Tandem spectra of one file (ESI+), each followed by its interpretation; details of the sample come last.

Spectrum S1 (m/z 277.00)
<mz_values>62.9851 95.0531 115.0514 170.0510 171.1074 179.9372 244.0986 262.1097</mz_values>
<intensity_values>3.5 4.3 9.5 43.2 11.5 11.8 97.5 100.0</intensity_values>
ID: Likely inorganic or metal-containing ion. A better scan would help confirm this. Estimated probability 0.78. Retention 572 s.

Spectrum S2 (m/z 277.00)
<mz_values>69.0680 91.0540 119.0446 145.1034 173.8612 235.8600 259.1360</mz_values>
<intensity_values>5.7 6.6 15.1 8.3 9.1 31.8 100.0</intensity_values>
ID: Likely inorganic or metal-containing ion. A better scan would help confirm this. Estimated probability 0.78. Retention 574 s.

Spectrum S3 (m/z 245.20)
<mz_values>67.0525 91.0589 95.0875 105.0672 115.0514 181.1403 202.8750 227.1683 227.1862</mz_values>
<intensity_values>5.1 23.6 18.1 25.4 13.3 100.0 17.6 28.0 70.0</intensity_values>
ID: Likely inorganic or metal-containing ion. A better scan would help confirm this. Estimated probability 0.78. Retention 572 s.

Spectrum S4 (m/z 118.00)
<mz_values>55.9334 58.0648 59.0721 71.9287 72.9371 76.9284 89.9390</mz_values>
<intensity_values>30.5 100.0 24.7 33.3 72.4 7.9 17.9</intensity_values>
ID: Likely inorganic or metal-containing ion. Estimated probability 0.80. Retention 574 s.

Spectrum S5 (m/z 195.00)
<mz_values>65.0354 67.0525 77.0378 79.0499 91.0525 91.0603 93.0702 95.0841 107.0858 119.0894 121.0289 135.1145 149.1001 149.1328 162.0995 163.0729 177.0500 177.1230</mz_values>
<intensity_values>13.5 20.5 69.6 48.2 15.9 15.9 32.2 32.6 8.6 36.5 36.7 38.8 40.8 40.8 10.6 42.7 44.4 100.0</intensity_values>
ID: No confident match or formula. Retention 572 s.

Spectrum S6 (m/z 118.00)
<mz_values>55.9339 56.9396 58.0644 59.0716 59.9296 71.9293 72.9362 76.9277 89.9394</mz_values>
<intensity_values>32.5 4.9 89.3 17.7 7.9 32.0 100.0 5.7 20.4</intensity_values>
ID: Likely inorganic or metal-containing ion. Estimated probability 0.80. Retention 571 s.

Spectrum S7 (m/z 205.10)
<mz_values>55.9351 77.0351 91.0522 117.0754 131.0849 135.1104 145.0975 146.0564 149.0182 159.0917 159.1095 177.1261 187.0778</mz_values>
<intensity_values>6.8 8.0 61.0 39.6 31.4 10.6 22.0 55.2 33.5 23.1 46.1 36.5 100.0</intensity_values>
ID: Fragments with one fitting formula: 145.0975 C6H13N2O2+. Retention 571 s.

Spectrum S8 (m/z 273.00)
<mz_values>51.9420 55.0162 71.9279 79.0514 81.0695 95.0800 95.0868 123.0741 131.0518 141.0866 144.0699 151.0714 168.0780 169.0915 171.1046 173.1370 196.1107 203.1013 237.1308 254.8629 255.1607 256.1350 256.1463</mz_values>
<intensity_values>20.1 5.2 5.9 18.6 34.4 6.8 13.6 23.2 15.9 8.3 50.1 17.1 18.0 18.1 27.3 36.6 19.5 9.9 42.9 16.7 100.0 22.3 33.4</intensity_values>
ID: Likely inorganic or metal-containing ion. A better scan would help confirm this. Estimated probability 0.78. Retention 572 s.

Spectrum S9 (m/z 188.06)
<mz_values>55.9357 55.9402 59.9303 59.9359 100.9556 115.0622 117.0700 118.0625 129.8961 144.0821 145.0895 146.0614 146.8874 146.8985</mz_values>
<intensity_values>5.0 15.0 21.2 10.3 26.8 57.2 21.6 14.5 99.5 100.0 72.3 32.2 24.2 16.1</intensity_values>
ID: Likely inorganic or metal-containing ion. A better scan would help confirm this. Estimated probability 0.78. Retention 573 s.

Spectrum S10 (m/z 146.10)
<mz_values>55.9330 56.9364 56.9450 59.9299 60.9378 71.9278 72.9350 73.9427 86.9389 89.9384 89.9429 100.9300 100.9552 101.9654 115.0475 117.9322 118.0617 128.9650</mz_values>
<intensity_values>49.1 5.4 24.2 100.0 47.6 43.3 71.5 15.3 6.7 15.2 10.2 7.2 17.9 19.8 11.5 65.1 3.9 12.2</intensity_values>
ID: Likely inorganic or metal-containing ion. Estimated probability 0.80. Retention 574 s.

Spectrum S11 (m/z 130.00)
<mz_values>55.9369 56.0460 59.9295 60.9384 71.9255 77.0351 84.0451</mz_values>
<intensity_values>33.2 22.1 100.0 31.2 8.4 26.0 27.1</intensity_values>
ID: Likely inorganic or metal-containing ion. Estimated probability 0.80. Retention 572 s.

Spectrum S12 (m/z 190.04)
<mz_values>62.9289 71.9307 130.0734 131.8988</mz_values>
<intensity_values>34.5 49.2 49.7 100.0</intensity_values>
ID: Likely inorganic or metal-containing ion. A better scan would help confirm this. Estimated probability 0.78. Retention 573 s.

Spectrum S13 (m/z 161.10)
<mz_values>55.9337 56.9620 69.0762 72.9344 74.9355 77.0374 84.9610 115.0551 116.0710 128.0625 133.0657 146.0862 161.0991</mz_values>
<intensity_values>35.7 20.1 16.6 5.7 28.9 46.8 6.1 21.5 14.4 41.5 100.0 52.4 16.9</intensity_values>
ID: Likely inorganic or metal-containing ion. A better scan would help confirm this. Estimated probability 0.78. Retention 574 s.

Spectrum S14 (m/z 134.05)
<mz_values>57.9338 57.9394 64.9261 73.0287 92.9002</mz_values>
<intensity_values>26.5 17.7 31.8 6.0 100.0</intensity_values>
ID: Likely inorganic or metal-containing ion. A better scan would help confirm this. Estimated probability 0.78. Retention 573 s.

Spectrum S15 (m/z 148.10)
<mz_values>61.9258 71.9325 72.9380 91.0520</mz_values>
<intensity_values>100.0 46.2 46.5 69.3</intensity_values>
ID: Likely inorganic or metal-containing ion. A better scan would help confirm this. Estimated probability 0.78. Retention 573 s.

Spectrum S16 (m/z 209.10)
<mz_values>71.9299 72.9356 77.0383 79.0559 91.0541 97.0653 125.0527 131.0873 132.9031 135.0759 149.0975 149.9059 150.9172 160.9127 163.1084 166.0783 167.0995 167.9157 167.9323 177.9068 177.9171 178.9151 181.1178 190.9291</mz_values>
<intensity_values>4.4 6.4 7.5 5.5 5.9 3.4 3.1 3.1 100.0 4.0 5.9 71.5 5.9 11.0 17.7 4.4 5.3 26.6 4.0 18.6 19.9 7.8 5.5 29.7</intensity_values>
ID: Likely inorganic or metal-containing ion. Estimated probability 0.80. Retention 572 s.

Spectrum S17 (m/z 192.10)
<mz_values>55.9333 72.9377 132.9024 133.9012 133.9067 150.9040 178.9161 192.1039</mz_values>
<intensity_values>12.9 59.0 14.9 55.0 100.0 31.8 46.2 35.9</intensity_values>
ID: Likely inorganic or metal-containing ion. Estimated probability 0.80. Retention 573 s.

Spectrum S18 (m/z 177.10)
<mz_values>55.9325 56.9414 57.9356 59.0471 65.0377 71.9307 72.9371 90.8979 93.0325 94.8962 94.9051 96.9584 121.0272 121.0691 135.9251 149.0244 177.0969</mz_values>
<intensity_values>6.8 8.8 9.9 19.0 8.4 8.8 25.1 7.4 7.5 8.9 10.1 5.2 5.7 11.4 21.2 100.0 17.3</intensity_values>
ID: Likely inorganic or metal-containing ion. A better scan would help confirm this. Estimated probability 0.78. Retention 574 s.

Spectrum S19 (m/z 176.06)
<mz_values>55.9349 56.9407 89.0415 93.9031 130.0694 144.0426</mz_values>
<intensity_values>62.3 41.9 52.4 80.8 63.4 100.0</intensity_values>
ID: Likely inorganic or metal-containing ion. A better scan would help confirm this. Estimated probability 0.78. Retention 573 s.

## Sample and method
Organism or sample type: Mus musculus
Acquired on: ABI Sciex 5600 TripleTOF
Study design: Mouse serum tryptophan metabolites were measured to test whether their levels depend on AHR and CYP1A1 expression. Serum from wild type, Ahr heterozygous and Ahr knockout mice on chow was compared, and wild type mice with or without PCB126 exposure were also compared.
Sample metadata: material: serum; genotype: wild type; treatment: none (chow diet); chromatography: Reversed phase; ACQUITY UPLC BEH C18 (100 x 2.1mm,1.7um)
Title: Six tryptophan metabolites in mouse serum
